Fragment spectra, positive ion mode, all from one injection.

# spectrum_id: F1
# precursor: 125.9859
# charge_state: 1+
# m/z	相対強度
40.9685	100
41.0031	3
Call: Likely inorganic or metal-containing ion. This scan alone may not settle the call. Confidence 0.77. Retention time: 3.7 min.

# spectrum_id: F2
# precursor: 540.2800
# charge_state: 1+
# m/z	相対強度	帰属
43.0538	6	C3H7+
71.0855	23	C5H11+
99.0802	55	C6H11O+
133.0866	2
187.1332	100	C10H19O3+
187.2015	3
209.0802	17	C11H13O4+
215.1280	43	C11H19O4+
219.1011	3
233.1155	4
261.1104	8	C15H17O4+
279.1241	6
405.1911	20	C22H29O7+
423.2006	5	C22H31O8+
Call: Ion C27H42NO10+, likely [M+NH4]+ of C27H38O10; structure open. Likely class: Benzodioxoles. Confidence 0.89. Retention time: 3.8 min.
Candidates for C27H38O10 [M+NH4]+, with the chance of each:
48% Neohelmanthicin C, CC=C(C)C(=O)OC(c1cc(OC)c2c(c1)OCO2)C(C)OC(=O)C(C)(O)C(C)OC(=O)CCCCC
52% none of these

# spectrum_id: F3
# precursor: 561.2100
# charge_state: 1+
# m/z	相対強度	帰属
83.0505	5
225.0885	3	C10H18KO3+
271.0905	2
291.1220	10	C16H19O5+
291.9601	1
461.1620	2
473.1925	2	C24H34KO7+ (loss of C3H4O3)
520.0304	1
561.2104	100	C27H38KO10+ (precursor)
Call: Ion C27H38KO10+, likely [M+K]+ of C27H38O10; structure open. This scan alone may not settle the call. Confidence 0.71. Retention time: 3.8 min.
Candidates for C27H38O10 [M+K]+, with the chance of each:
31% Neohelmanthicin C, CC=C(C)C(=O)OC(c1cc(OC)c2c(c1)OCO2)C(C)OC(=O)C(C)(O)C(C)OC(=O)CCCCC
69% none of these

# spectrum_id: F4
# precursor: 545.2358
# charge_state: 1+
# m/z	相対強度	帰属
82.8785	1
83.0491	6	C5H7O+ from *C(=O)C(C)=CC
99.0789	1
209.1139	31	C10H18NaO3+
209.1678	1
215.0650	1
215.1281	1
255.1194	4	C11H20NaO5+
291.1218	16	C16H19O5+ from *C(C)C(OC(=O)C(C)=CC)c1cc(OC)c2c(c1)OCO2
405.1943	1
445.1832	11
486.1885	1
545.2358	100	C27H38NaO10+ (precursor)
Call: [M+Na]+ of C27H38O10, probably Neohelmanthicin C, CC=C(C)C(=O)OC(c1cc(OC)c2c(c1)OCO2)C(C)OC(=O)C(C)(O)C(C)OC(=O)CCCCC. Likely class: Benzodioxoles. Confidence 0.72. Retention time: 3.8 min.
Candidates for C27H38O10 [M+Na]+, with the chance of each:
72% Neohelmanthicin C, CC=C(C)C(=O)OC(c1cc(OC)c2c(c1)OCO2)C(C)OC(=O)C(C)(O)C(C)OC(=O)CCCCC
28% none of these

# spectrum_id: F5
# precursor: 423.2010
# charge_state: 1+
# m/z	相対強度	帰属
43.0532	14	C3H7+
57.0328	7	C3H5O+
71.0849	59	C5H11+
99.0801	100	C6H11O+
105.0683	6
159.0790	5	C11H11O+
179.0703	12	C10H11O3+
187.1341	25
191.0703	9	C11H11O3+
209.0827	10
215.1280	24	C11H19O4+
217.0857	8	C13H13O3+
240.1450	5
287.1975	5
Call: Ion formula probably C22H31O8+. This scan alone may not settle the call. Confidence 0.81. Retention time: 3.8 min.

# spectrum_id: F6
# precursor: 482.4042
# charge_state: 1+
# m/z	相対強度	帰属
45.0331	32	C2H5O+
57.0694	8	C4H9+
89.0591	97
89.0939	4
89.1239	4
133.0858	100
133.1290	5
151.0952	5	C6H15O4+
177.1107	49
179.1274	5	C8H19O4+
195.1232	17	C8H19O5+
221.1377	4
239.1484	15	C10H23O6+
283.1764	90	C12H27O7+
Call: Ion C25H56NO7+, likely [M+NH4]+ of C25H52O7; structure open. Likely class: Organooxygen compounds. Confidence 0.86. Retention time: 4.0 min.
Candidates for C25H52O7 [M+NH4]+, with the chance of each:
15% CCCCCCCCCCCCCOCCOCCOCCOCCOCCOCCO
8% CCCCCCCCCCCC(C)OCCOCCOCCOCCOCCOCCO (in silico)
77% none of these

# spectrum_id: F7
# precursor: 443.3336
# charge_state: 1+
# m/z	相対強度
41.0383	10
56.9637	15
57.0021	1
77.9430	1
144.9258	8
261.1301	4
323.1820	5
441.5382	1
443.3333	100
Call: Ion formula probably C23H48NaO6+. Another ion of the same compound would help confirm this. Retention time: 4.0 min.

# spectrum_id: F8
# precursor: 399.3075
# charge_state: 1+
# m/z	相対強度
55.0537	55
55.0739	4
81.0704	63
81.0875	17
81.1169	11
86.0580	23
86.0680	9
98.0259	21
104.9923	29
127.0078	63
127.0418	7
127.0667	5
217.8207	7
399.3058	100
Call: The ion is C21H44NaO5+. Another ion of the same compound would help confirm this. Retention time: 4.1 min.

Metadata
Organism: Thapsia garganica
Preparation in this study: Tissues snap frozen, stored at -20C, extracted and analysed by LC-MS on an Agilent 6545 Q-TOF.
Data set: Thapsia Chemical Defense
